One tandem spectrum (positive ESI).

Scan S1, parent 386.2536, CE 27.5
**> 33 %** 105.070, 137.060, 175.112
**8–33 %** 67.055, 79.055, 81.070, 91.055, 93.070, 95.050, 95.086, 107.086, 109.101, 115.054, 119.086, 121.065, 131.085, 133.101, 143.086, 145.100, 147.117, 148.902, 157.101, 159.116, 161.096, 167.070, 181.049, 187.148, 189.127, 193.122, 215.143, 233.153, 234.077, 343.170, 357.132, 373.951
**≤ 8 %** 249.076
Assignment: Ion formula probably C20H36NO6+.
Fragment ions: m/z 67.055 C5H7+; m/z 79.055 C6H7+; m/z 81.070 C6H9+; m/z 91.055 C7H7+; m/z 93.070 C7H9+; m/z 95.050 C6H7O+; m/z 95.086 C7H11+; m/z 105.070 C8H9+; m/z 107.086 C8H11+; m/z 109.101 C8H13+; m/z 115.054 C9H7+; m/z 119.086 C9H11+; m/z 121.065 C8H9O+; m/z 131.085 C10H11+; m/z 133.101 C10H13+; m/z 137.060 C8H9O2+; m/z 143.086 C11H11+; m/z 145.100 C11H13+; m/z 147.117 C11H15+; m/z 157.101 C12H13+; m/z 159.116 C12H15+; m/z 161.096 C11H13O+; m/z 167.070 C9H11O3+; m/z 175.112 C12H15O+; m/z 181.049 C9H9O4+; m/z 187.148 C14H19+; m/z 189.127 C13H17O+; m/z 193.122 C12H17O2+
